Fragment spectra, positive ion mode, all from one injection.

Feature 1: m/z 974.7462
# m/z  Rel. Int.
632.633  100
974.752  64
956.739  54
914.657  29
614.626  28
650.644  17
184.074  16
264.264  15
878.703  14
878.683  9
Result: Ion formula C54H104NO13+; adduct and structure open. A better scan would help confirm this. It comes off at 488 s.

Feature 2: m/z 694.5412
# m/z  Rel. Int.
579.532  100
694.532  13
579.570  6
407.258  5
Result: Likely inorganic or metal-containing ion. (p = 0.65). It comes off at 184 s.

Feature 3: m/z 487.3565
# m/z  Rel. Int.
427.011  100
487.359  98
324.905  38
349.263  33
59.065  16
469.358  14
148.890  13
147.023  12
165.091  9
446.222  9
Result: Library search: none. No confident formula. It comes off at 273 s.

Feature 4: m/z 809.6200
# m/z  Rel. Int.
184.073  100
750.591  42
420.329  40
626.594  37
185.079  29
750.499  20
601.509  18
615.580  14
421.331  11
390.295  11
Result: Tentative composition C47H87NO7P+. What was isolated is the M+1 isotope of that ion. It comes off at 489 s.

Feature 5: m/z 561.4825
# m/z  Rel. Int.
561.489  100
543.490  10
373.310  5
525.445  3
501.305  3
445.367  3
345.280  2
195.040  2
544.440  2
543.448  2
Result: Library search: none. No confident formula. It comes off at 259 s.

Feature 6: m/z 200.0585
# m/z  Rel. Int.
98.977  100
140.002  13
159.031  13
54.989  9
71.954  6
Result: Likely calcium adduct ion: CaC7H14NO3+. (p = 0.58). It comes off at 226 s.

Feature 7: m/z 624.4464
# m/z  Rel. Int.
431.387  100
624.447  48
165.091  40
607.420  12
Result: C35H62NO8+; most likely C35H58O8 as [M+NH4]+. No structure assigned. It comes off at 190 s.

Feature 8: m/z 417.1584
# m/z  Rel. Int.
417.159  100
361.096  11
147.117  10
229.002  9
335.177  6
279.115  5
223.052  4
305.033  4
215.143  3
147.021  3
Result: [M+H]+ of C19H30O6P2, probably CC(C)(C)c1ccc(OP2OCC3(COP(O)OC3)CO2)c(C(C)(C)C)c1. Likely class: Benzene and substituted derivatives. (p = 0.79). It comes off at 274 s.
Ranked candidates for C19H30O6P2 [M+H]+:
CC(C)(C)c1ccc(OP2OCC3(COP(O)OC3)CO2)c(C(C)(C)C)c1: 0.79
none of these: 0.21
Fragment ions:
147.021 C5H8O3P+
147.117 C11H15+
215.143 C15H19O+
223.052 C11H12O3P+ (loss of C8H19O3P)
229.002 C5H11O6P2+ (loss of C14H20)
279.115 C15H20O3P+ (loss of C4H11O3P)
305.033 C11H15O6P2+ (loss of C8H16)
335.177 C19H28O3P+ (loss of H3O3P)
361.096 C15H23O6P2+ (loss of C4H8)
417.159 C19H31O6P2+ (precursor)

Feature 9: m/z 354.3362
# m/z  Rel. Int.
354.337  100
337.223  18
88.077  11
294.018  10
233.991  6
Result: Tentative composition C22H44NO2+. It comes off at 241 s.

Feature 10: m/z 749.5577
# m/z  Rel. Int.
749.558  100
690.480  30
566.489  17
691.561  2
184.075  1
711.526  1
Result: Tentative composition C41H79N2NaO6P+. Another ion of the same compound would help confirm this. It comes off at 327 s.

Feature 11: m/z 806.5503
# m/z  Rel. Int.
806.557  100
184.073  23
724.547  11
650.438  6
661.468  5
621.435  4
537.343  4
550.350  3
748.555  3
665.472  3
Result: Tentative composition C42H81NO11P+. (p = 0.51). It comes off at 313 s.
Fragment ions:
184.073 C5H15NO4P+
550.350 C27H53NO8P+
650.438 C33H65NO9P+ (loss of C9H16O2)
806.557 C42H81NO11P+ (precursor)

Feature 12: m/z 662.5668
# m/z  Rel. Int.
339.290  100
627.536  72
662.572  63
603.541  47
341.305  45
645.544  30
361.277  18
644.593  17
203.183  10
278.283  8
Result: Tentative composition C41H76NO5+. It comes off at 480 s.
Fragment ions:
339.290 C21H39O3+
341.305 C21H41O3+
361.277 C26H35N+•
627.536 C41H71O4+ (loss of H2O + NH3)
662.572 C41H76NO5+ (precursor)

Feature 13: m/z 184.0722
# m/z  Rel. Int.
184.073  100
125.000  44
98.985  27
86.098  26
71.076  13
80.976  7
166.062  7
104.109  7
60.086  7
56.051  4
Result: Ion formula C5H15NO4P+; adduct and structure open. A better scan would help confirm this. (p = 0.98). It comes off at 346 s.
Fragment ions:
98.985 H4O4P+ (loss of C5H11N)
125.000 C2H6O4P+ (loss of C3H9N)
184.073 C5H15NO4P+ (precursor)

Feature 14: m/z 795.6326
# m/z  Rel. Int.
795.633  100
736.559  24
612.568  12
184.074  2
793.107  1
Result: Tentative composition C44H89N2NaO6P+. Another ion of the same compound would help confirm this. It comes off at 450 s.

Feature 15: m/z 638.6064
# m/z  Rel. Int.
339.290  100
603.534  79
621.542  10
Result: Tentative composition C40H80NO4+. (p = 0.75). It comes off at 480 s.
Fragment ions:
339.290 C21H39O3+

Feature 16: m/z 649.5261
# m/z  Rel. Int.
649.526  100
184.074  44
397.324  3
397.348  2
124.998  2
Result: C35H74N2O6P+; most likely C35H73N2O6P as [M+H]+. No structure assigned. Likely class: Sphingolipids. (p = 0.82). It comes off at 278 s.
Fragment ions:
184.074 C5H15NO4P+
649.526 C35H74N2O6P+ (precursor)

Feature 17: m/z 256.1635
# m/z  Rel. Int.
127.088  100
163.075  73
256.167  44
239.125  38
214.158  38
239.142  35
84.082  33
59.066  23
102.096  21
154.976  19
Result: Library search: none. No confident formula. Fragments with one fitting formula: 84.082 C5H10N+. Possible markers: 84.082 (lysine or pipecolate immonium). It comes off at 206 s.

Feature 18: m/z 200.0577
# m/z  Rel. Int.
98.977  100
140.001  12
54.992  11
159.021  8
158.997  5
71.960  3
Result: Likely calcium adduct ion: CaC7H14NO3+. (p = 0.58). It comes off at 186 s.

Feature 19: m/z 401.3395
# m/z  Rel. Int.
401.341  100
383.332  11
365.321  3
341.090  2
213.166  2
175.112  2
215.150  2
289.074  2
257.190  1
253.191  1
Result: Tentative composition C27H45O2+. (p = 0.84). It comes off at 223 s.
Ranked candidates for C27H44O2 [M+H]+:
alfacalcidol, C=C1C(=CC=C2CCCC3(C)C2CCC3C(C)CCCC(C)C)CC(O)CC1O: 0.27
none of these: 0.73
Fragment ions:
175.112 C12H15O+
257.190 C18H25O+ (loss of C9H20O)
365.321 C27H41+ (loss of 2 H2O)
383.332 C27H43O+ (loss of H2O)
401.341 C27H45O2+ (precursor)

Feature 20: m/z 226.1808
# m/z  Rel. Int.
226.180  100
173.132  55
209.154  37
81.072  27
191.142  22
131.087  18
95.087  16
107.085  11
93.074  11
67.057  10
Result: Ion formula C13H24NO2+; adduct and structure open. A better scan would help confirm this. It comes off at 198 s.

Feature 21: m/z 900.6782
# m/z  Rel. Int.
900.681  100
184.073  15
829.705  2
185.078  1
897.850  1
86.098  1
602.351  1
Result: C54H95NO7P+; most likely C54H94NO7P as [M+H]+. No structure assigned. A better scan would help confirm this. (p = 0.75). It comes off at 458 s.
Fragment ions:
184.073 C5H15NO4P+
900.681 C54H95NO7P+ (precursor)

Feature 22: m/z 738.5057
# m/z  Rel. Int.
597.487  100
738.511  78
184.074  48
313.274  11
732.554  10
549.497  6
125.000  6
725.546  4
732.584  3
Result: Ion formula C41H73NO8P+; adduct and structure open. It comes off at 359 s.

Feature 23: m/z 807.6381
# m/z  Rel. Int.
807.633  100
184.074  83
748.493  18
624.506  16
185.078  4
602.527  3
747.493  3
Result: Tentatively the lipid SM 42:5;O2 (C47H87N2O6P, [M+H]+). (p = 0.69). It comes off at 385 s.
Fragment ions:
184.074 C5H15NO4P+
807.633 C47H88N2O6P+ (precursor)

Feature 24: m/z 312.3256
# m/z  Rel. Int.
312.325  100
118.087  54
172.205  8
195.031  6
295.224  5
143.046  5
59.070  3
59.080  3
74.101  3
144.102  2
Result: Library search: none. No confident formula. It comes off at 253 s.

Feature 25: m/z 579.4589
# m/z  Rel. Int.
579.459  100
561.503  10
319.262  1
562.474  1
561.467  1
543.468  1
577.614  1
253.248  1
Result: Tentative composition C33H64NaO6+. Another ion of the same compound would help confirm this. It comes off at 247 s.

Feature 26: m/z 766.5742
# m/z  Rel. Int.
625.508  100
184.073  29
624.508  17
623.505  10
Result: Tentative composition C44H81NO7P+. A better scan would help confirm this. (p = 0.80). It comes off at 372 s.
Fragment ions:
184.073 C5H15NO4P+

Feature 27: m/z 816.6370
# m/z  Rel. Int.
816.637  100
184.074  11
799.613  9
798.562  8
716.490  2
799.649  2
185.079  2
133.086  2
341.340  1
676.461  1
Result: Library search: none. No confident formula. Neutral losses: NH3 to 799.613. Fragments with one fitting formula: 133.086 C6H13O3+. It comes off at 238 s.

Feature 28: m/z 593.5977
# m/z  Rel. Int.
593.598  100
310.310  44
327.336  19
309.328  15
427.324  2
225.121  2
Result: Likely CCCCCCCCCCCCCCCCCC(=O)NCCNC(=O)CCCCCCCCCCCCCCCCC or a close isomer (C38H76N2O2, [M+H]+). (p = 0.75). It comes off at 492 s.
Ranked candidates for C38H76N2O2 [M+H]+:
CCCCCCCCCCCCCCCCCC(=O)NCCNC(=O)CCCCCCCCCCCCCCCCC: 0.75
none of these: 0.25
Fragment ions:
309.328 C20H41N2+
310.310 C20H40NO+
593.598 C38H77N2O2+ (precursor)

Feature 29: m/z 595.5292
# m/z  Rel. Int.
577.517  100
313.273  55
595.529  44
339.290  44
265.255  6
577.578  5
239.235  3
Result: Ion formula C37H71O5+; adduct and structure open. A better scan would help confirm this. It comes off at 477 s.

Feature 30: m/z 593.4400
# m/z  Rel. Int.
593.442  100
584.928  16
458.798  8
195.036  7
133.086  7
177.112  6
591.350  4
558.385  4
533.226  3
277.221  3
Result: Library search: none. No confident formula. Fragments with one fitting formula: 133.086 C6H13O3+. Possible markers: 133.086 (polyethylene glycol unit). It comes off at 215 s.

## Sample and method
Study organism: Homo sapiens/Rattus norvegicus
Method: QTOF positive mode
Title: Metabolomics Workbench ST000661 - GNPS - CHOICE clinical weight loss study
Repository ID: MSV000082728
